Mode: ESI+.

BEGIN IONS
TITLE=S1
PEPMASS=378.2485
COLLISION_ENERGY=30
142.0992 48
101.0598 72 C5H9O2+
99.0439 100 C5H7O2+
97.0647 77 C6H9O+
95.0861 61 C7H11+
END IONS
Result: Tentative composition C18H36NO7+. The spectrum may be mixed. Elutes at 4.5 min.

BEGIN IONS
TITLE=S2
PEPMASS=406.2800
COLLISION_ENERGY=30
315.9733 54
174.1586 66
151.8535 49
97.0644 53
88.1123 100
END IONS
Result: Tentative composition C20H40NO7+. This scan alone may not settle the call. Much of the strong signal is not assigned to this ion. The spectrum may be mixed. Elutes at 4.5 min.

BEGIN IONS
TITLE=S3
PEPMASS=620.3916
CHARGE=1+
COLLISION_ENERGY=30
332.1423 6
239.1259 9
184.0731 100 C5H15NO4P+
79.0397 7 C2H7O3+
END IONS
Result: Tentative composition C31H59NO9P+. Elutes at 4.5 min.

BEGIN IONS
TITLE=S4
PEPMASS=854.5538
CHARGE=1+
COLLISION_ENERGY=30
854.5453 4 precursor
470.7758 1
185.0768 3
184.0731 100 C5H15NO4P+
125.0001 2
104.1068 2
END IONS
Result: Tentative composition C46H81NO11P+. Elutes at 4.5 min.

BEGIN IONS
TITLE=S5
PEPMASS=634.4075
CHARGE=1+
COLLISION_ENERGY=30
634.4089 8 precursor
621.1326 5
185.9926 6
184.0731 100 C5H15NO4P+
88.1121 5 C5H14N+
END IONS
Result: Probably PS 26:0, C32H62NO10P, as [M+H-H2O]+. Elutes at 4.5 min.

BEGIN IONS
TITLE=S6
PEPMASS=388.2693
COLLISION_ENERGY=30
280.1562 23
169.0853 25 C9H13O3+
130.1596 22 C8H20N+
121.0472 24
88.1116 100 C5H14N+
82.0881 24
60.0807 26 C3H10N+
END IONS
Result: Tentative composition C20H38NO6+. This scan alone may not settle the call. The spectrum may be mixed. Elutes at 4.5 min.

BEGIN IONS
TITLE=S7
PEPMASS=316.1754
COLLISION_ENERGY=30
160.1432 59
133.0750 55
111.0438 100 C6H7O2+
102.0912 93 C5H12NO+
END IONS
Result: Tentative composition C15H26NO6+. This scan alone may not settle the call. The spectrum may be mixed. Elutes at 4.5 min.

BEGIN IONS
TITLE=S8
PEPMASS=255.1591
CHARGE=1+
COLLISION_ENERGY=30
195.1385 94 C12H19O2+ (C2H4O2 lost)
137.0968 78 C9H13O+
111.0444 100 C6H7O2+
95.0855 87 C7H11+
END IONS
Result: Tentative composition C14H23O4+. The spectrum may be mixed. Elutes at 4.5 min.

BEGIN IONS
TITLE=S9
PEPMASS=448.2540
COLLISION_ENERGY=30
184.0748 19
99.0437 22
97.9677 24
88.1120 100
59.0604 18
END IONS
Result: Small ions: 99.0437 C5H7O2+, 88.1120 C5H14N+, 59.0604 C2H7N2+. The spectrum may be mixed. Elutes at 4.5 min.

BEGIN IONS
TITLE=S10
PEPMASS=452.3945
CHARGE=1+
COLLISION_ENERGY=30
338.7658 34
321.0290 32
239.1479 80 C10H23O6+
133.0861 100
89.0597 66
88.1118 39
80.0145 33
END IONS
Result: Tentative composition C24H54NO6+. The spectrum may be mixed. Elutes at 4.5 min.

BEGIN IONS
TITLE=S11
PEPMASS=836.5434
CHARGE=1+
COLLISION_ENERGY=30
653.4688 2
185.0767 2
184.0731 100 C5H15NO4P+
124.9999 3
END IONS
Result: Tentatively CCCc1oc(CCCCCCCCC(=O)OCC(COP(=O)([O-])OCC[N+](C)(C)C)OC(=O)CCCC=CCC=CCC=CCC=CCCCCCO)c(C)c1C or a related isomer (C46H78NO10P, [M+H]+). Class: Glycerophospholipids. Elutes at 4.5 min.

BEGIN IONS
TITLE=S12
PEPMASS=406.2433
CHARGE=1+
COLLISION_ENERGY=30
376.8787 48
102.1270 42 C6H16N+
88.1123 100 C5H14N+
72.9232 39
63.9316 38
END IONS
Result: Tentative composition C19H36NO8+. This scan alone may not settle the call. Elutes at 4.5 min.

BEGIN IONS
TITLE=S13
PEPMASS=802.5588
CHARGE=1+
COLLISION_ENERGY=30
784.5462 2
185.0764 2
184.0732 100 C5H15NO4P+
124.9994 1
86.0961 4
END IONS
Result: Tentative composition C43H81NO10P+. Elutes at 4.5 min.

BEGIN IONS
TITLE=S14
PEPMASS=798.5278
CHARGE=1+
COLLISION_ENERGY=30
798.5331 3 precursor
438.0351 2
184.0731 100 C5H15NO4P+
184.0523 4
125.0002 2
86.0964 5 C5H12N+
END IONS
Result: C43H77NO10P+; most likely C43H76NO10P as [M+H]+. No structure assigned. Elutes at 4.5 min.
Ranked candidates for C43H76NO10P [M+H]+: CCCCCCCCCCCCCCC(=O)OCC(COP(=O)([O-])OCC[N+](C)(C)C)OC(=O)CCCC=CCC1C=CC(=O)C1C=CC(O)CCCCC 15%; CCCCCCCCCCCCCCC(=O)OC(COC(=O)CCCC=CCC1C=CC(=O)C1C=CC(O)CCCCC)COP(=O)([O-])OCC[N+](C)(C)C 7%; something else 78%

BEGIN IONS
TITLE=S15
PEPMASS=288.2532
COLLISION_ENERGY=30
178.2258 15
152.8992 15
106.0862 100 C4H12NO2+
93.0593 15
88.0757 47 C4H10NO+
53.0689 14
END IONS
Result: Tentatively Lauryl diethanolamide, CCCCCCCCCCCC(=O)N(CCO)CCO or a related isomer (C16H33NO3, [M+H]+). The spectrum may be mixed. Elutes at 4.5 min.
Ranked candidates for C16H33NO3 [M+H]+: Lauryl diethanolamide, CCCCCCCCCCCC(=O)N(CCO)CCO 56%; something else 44%

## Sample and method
Species: Caenorhabditis elegans
MS platform: Thermo Orbitrap ID-X Tribrid
Run details: method: positive mode lipidomics, C18; genotype: osm-8(dr170) mutant; medium: NGM plates with OP50, 51 mM NaCl; material: whole worms (day 1 adults); time: day 1 adult; sample source: C.Elegans tissue
Dataset: Soma to neuron communication links stress adaptation to stress avoidance behavior
